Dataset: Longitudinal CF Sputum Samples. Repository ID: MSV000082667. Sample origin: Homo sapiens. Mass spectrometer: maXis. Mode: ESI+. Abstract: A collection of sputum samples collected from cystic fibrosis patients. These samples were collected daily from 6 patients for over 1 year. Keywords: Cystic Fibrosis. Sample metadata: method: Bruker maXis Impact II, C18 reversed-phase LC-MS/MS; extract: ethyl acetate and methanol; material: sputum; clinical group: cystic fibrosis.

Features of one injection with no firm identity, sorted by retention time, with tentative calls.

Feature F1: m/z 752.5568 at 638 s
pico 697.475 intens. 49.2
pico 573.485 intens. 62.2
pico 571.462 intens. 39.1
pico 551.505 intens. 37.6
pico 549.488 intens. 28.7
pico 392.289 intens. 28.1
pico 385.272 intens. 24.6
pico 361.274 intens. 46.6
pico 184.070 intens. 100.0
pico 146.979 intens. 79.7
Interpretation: Composition C43H79NO7P+; not identified further. This scan alone may not settle the call.

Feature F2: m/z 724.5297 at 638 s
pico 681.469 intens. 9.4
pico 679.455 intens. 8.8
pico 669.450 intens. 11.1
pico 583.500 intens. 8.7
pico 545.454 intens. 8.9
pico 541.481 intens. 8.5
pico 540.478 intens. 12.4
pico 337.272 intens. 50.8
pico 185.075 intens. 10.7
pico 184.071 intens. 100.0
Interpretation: Tentative composition C41H75NO7P+. This scan alone may not settle the call.

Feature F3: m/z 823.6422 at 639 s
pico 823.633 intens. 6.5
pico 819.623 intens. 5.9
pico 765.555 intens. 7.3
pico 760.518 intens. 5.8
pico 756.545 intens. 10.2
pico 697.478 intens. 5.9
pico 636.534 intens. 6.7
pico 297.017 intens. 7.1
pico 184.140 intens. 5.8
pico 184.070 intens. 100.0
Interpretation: Tentative composition C48H89NO7P+. What was isolated is the M+1 isotope of that ion.

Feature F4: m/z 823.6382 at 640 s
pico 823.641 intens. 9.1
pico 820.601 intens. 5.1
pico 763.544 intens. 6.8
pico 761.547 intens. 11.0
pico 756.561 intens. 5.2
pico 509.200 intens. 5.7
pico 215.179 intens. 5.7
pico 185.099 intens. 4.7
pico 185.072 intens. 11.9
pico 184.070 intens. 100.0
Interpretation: Tentative composition C48H89NO7P+. What was isolated is the M+1 isotope of that ion.

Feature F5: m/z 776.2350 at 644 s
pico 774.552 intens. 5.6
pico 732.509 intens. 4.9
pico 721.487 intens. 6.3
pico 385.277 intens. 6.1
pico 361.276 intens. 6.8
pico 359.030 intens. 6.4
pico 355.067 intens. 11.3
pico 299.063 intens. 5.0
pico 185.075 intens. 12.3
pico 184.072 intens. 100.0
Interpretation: Reads as siloxane background ion. This scan alone may not settle the call.

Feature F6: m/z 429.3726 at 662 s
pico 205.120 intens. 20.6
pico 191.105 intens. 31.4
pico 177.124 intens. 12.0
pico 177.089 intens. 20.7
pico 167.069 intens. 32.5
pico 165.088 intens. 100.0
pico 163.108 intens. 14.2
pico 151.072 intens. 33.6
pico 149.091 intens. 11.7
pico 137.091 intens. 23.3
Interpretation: Composition C29H49O2+; not identified further. Much of the strong signal is not assigned to this ion.

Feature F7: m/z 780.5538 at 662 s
pico 780.550 intens. 94.1 "C44H79NO8P+ (precursor)"
pico 723.491 intens. 36.9 "C41H72O8P+ (loss of C3H7N)"
pico 722.483 intens. 20.5
pico 721.480 intens. 72.2 "C41H70O8P+ (loss of C3H9N)"
pico 599.499 intens. 52.8
pico 597.489 intens. 53.0 "C42H63NO+•"
pico 387.287 intens. 16.3 "C25H39O3+"
pico 184.072 intens. 100.0
pico 146.978 intens. 96.8
pico 86.092 intens. 22.6
Interpretation: Probably PC 36:5, C44H78NO8P, as [M+H]+.

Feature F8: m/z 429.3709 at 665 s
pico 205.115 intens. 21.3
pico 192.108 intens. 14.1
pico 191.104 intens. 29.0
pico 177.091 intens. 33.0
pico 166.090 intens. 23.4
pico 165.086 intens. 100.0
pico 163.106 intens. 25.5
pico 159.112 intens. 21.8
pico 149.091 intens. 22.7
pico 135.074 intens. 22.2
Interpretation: Tentative composition C29H49O2+. Much of the strong signal is not assigned to this ion.

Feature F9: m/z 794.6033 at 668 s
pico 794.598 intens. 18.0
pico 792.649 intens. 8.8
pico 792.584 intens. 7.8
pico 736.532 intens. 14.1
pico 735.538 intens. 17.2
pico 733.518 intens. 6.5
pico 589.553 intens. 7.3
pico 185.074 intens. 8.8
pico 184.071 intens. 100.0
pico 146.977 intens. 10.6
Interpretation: Composition C46H85NO7P+; not identified further. This scan alone may not settle the call.

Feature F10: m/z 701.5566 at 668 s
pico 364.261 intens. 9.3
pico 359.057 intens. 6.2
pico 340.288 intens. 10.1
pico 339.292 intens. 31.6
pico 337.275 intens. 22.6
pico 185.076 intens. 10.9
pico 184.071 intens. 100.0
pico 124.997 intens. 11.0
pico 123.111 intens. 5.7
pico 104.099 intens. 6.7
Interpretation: Composition C39H78N2O6P+; not identified further.

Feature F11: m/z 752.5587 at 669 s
pico 697.474 intens. 19.0
pico 573.482 intens. 26.3
pico 571.472 intens. 14.8 "C37H63O4+"
pico 392.293 intens. 20.8
pico 362.276 intens. 15.1
pico 361.275 intens. 100.0 "C26H35N+•"
pico 307.297 intens. 23.7 "C21H39O+"
pico 185.074 intens. 16.1
pico 184.069 intens. 34.1
pico 146.977 intens. 35.9
Interpretation: Tentative composition C43H79NO7P+. Class: Glycerophospholipids.

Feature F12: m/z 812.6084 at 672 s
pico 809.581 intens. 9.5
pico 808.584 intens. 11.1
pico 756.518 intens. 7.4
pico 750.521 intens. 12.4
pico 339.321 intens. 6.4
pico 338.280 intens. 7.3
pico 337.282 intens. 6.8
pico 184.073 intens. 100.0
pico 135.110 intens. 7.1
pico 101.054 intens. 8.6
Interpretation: A weak lead: PC 38:4, C46H84NO8P, [M+H]+. What was isolated is the M+2 isotope of that ion.

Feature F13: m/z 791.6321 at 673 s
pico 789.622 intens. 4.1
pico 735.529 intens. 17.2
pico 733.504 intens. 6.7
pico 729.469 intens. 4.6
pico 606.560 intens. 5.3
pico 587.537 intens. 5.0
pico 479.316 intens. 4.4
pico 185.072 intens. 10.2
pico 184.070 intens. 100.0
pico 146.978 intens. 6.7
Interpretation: Tentative composition C44H89NO8P+. What was isolated is the M+1 isotope of that ion.

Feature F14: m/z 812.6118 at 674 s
pico 812.608 intens. 7.7 "C44H88NNaO8P+ (precursor)"
pico 810.627 intens. 8.2
pico 809.567 intens. 6.5
pico 808.574 intens. 8.8
pico 756.546 intens. 10.6 "C40H80NNaO8P+ (loss of C4H8)"
pico 751.522 intens. 7.8
pico 750.511 intens. 7.6
pico 207.999 intens. 7.7
pico 184.070 intens. 100.0
pico 146.977 intens. 19.1
Interpretation: Tentative composition C44H88NNaO8P+.

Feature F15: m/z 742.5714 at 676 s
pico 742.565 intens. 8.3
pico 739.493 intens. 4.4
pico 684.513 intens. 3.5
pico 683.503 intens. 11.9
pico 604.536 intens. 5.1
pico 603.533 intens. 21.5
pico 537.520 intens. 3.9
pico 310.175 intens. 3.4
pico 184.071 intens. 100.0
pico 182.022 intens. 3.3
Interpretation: Tentative composition C42H81NO7P+. This scan alone may not settle the call.

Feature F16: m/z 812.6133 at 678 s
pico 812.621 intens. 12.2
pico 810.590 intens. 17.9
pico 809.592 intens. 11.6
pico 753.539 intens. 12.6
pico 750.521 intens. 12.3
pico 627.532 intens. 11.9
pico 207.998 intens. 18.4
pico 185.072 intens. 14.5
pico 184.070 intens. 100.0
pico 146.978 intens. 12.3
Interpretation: Tentative composition C46H87NO8P+.

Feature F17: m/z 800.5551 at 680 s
pico 800.558 intens. 8.6 "C45H80NNaO7P+ (precursor)"
pico 798.523 intens. 10.3
pico 797.534 intens. 16.9
pico 757.530 intens. 8.4
pico 659.540 intens. 7.6
pico 339.286 intens. 6.6 "C19H40NaO3+"
pico 252.273 intens. 6.7
pico 184.071 intens. 100.0
pico 164.003 intens. 10.3
pico 146.976 intens. 13.0
Interpretation: Tentative composition C45H80NNaO7P+. Class: Glycerophospholipids. Another ion of the same compound would help confirm this.

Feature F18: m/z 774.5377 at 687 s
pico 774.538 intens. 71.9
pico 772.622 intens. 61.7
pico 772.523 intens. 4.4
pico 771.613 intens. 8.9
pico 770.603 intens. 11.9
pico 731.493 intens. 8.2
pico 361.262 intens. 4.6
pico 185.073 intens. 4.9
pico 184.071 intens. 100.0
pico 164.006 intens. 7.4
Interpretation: Composition C45H77NO7P+; not identified further. This scan alone may not settle the call.

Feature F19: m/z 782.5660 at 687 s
pico 782.567 intens. 11.6 "C42H82NNaO8P+ (precursor)"
pico 780.549 intens. 10.0
pico 724.506 intens. 5.7
pico 723.496 intens. 10.0
pico 722.479 intens. 6.0
pico 721.486 intens. 8.8
pico 597.488 intens. 10.7 "C39H65O4+"
pico 185.074 intens. 6.6
pico 184.070 intens. 100.0
pico 146.978 intens. 21.1
Interpretation: Composition C42H82NNaO8P+; not identified further. Class: Glycerophospholipids. This scan alone may not settle the call.

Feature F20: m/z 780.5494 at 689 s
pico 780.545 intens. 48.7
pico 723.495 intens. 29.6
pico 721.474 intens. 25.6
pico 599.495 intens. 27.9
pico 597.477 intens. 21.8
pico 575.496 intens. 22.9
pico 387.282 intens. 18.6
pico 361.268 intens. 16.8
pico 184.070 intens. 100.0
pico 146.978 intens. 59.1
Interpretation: Tentative composition C44H79NO8P+.

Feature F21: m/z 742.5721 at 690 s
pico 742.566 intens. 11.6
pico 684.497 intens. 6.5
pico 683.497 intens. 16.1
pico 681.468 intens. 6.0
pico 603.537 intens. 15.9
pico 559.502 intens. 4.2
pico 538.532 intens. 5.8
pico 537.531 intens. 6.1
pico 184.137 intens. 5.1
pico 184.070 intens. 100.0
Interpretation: Composition C42H81NO7P+; not identified further. This scan alone may not settle the call.

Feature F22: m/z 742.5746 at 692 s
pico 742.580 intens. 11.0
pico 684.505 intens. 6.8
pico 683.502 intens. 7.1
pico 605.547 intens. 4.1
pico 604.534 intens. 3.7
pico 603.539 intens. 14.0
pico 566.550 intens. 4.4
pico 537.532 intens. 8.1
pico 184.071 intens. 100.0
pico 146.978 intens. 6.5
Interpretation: Tentative composition C42H81NO7P+. This scan alone may not settle the call.

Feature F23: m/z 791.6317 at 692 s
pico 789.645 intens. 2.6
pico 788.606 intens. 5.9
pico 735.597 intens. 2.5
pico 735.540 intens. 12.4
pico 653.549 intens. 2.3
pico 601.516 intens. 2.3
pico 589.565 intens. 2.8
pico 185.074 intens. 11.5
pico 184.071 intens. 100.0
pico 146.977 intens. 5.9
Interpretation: Tentative composition C44H89NO8P+. What was isolated is the M+1 isotope of that ion.

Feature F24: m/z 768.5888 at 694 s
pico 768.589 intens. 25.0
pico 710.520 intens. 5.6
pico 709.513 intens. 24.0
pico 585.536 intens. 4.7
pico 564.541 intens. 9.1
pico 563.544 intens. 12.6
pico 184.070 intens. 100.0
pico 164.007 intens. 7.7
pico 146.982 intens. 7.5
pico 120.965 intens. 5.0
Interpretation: Composition C44H83NO7P+; not identified further. This scan alone may not settle the call.

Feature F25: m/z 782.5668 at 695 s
pico 782.564 intens. 34.1 "C42H82NNaO8P+ (precursor)"
pico 780.552 intens. 20.7
pico 723.494 intens. 15.0 "C39H73NaO8P+ (loss of C3H9N)"
pico 721.476 intens. 18.7
pico 599.504 intens. 11.2 "C39H67O4+"
pico 598.485 intens. 9.8
pico 597.483 intens. 10.8
pico 577.516 intens. 8.9
pico 184.070 intens. 100.0
pico 146.980 intens. 28.5
Interpretation: Tentative composition C42H82NNaO8P+.

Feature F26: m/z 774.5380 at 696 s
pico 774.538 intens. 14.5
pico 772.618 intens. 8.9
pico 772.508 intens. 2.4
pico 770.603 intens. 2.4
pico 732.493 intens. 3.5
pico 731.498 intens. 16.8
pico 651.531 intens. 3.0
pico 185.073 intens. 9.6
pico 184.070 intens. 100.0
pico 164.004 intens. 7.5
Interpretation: Tentative composition C45H77NO7P+. This scan alone may not settle the call.

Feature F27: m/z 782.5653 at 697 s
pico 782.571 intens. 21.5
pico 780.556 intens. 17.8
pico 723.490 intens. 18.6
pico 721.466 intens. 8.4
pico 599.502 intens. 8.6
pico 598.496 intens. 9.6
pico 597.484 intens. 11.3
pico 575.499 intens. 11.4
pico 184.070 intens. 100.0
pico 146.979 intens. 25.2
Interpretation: Tentative composition C44H81NO8P+. This scan alone may not settle the call.

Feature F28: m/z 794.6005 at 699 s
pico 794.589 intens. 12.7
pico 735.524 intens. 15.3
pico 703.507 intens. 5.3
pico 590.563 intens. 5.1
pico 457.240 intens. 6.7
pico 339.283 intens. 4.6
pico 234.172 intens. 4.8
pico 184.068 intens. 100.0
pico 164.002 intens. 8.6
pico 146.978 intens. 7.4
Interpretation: Tentative composition C46H85NO7P+. This scan alone may not settle the call. Much of the strong signal is not assigned to this ion.

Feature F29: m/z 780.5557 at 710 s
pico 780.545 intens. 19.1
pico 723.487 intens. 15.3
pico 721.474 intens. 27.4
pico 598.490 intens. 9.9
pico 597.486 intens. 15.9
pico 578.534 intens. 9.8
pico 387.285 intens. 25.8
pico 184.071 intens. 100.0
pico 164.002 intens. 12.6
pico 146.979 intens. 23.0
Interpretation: Composition C44H79NO8P+; not identified further. This scan alone may not settle the call.

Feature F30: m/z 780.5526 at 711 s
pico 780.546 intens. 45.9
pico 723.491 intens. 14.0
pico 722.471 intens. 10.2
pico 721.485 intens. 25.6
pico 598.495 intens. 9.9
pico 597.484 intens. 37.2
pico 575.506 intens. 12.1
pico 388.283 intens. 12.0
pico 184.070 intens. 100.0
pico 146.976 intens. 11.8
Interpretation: Composition C44H79NO8P+; not identified further.
